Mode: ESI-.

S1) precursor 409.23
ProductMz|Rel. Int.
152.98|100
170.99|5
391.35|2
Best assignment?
The ion is C19H38O7P-. This scan alone may not settle the call. Retention time: 44.8 min. Collision energy 35.

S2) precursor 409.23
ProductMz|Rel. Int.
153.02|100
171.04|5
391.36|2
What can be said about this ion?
Probably LPA 16:0, C19H39O7P, as [M-H]-. This scan alone may not settle the call. (p = 0.76). Retention time: 44.7 min. Collision energy 35.

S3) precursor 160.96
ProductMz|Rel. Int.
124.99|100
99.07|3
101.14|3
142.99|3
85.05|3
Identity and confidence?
The ion is C6H3Cl2O-. This scan alone may not settle the call. Retention time: 44.7 min. Collision energy 35.

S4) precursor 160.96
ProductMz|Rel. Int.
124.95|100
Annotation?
The ion is C6H3Cl2O-. Possibly formed in the source. Retention time: 44.7 min. Collision energy 35.

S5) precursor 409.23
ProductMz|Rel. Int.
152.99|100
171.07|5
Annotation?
Tentative composition C19H38O7P-. This scan alone may not settle the call. Retention time: 44.8 min. Collision energy 35.

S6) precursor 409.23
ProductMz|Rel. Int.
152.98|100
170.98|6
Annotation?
The ion is C19H38O7P-. This scan alone may not settle the call. Retention time: 44.8 min. Collision energy 35.

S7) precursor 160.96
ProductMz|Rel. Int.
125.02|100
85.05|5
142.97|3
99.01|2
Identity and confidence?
Tentative composition C6H3Cl2O-. This scan alone may not settle the call. Retention time: 44.8 min. Collision energy 35.

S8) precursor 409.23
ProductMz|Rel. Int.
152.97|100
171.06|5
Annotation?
Tentative composition C19H38O7P-. This scan alone may not settle the call. Retention time: 44.6 min. Collision energy 35.

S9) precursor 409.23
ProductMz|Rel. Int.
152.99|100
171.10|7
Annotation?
Tentative composition C19H38O7P-. This scan alone may not settle the call. Retention time: 44.8 min. Collision energy 35.

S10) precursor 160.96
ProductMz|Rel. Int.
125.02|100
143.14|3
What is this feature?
Tentative composition C6H3Cl2O-. This scan alone may not settle the call. Retention time: 44.8 min. Collision energy 35.

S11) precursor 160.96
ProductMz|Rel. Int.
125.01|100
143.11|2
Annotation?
The ion is C6H3Cl2O-. This scan alone may not settle the call. Retention time: 44.9 min. Collision energy 35.

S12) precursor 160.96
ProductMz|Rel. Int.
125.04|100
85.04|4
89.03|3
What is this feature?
Tentative composition C6H3Cl2O-. This scan alone may not settle the call. Retention time: 44.6 min. Collision energy 35.

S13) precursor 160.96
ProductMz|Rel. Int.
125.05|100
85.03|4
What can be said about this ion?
The ion is C6H3Cl2O-. This scan alone may not settle the call. Retention time: 44.7 min. Collision energy 35.

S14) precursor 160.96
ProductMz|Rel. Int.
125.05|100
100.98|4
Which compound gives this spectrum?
Tentative composition C6H3Cl2O-. This scan alone may not settle the call. Retention time: 44.6 min. Collision energy 35.

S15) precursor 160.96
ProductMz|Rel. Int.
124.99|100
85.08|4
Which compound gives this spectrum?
Tentative composition C6H3Cl2O-. This scan alone may not settle the call. Retention time: 44.9 min. Collision energy 35.

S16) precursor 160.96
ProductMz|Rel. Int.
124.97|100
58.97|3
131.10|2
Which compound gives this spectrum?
The ion is C6H3Cl2O-. Possibly formed in the source. Retention time: 44.8 min. Collision energy 35.

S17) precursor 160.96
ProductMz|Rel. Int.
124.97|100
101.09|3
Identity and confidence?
Likely inorganic or metal-containing ion. (p = 0.65). Retention time: 45.0 min. Collision energy 35.

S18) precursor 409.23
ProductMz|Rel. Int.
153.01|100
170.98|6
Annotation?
Tentative composition C19H38O7P-. This scan alone may not settle the call. Retention time: 44.9 min. Collision energy 35.

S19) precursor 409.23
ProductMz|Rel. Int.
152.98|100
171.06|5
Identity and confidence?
Tentative composition C19H38O7P-. This scan alone may not settle the call. (p = 0.73). Retention time: 44.6 min. Collision energy 35.

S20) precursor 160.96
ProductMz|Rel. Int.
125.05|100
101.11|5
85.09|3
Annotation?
Tentative composition C6H3Cl2O-. This scan alone may not settle the call. Retention time: 44.6 min. Collision energy 35.

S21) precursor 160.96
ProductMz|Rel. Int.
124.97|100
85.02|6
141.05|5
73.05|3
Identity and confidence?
Tentative composition C6H3Cl2O-. This scan alone may not settle the call. Retention time: 44.9 min. Collision energy 35.

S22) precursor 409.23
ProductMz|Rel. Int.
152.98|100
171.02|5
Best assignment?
Tentative composition C19H38O7P-. This scan alone may not settle the call. Retention time: 44.7 min. Collision energy 35.

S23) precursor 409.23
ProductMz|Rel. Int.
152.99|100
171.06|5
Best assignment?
Tentative composition C19H38O7P-. This scan alone may not settle the call. Retention time: 44.6 min. Collision energy 35.

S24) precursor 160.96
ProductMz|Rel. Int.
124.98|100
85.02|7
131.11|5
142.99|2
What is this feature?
Tentative composition C6H3Cl2O-. Possibly formed in the source. (p = 0.78). Retention time: 44.8 min. Collision energy 35.

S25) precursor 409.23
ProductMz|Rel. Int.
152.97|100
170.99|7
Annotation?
The ion is C19H38O7P-. This scan alone may not settle the call. Retention time: 44.7 min. Collision energy 35.

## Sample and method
Listed for the study as a whole: Jatropha curcas, blank sample
MS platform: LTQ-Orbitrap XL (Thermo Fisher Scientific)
This injection: isolate: KDRI2022_SE15_JC0001; dev stage: stage 1 (female flower-buds); tissue: fruit
Dataset: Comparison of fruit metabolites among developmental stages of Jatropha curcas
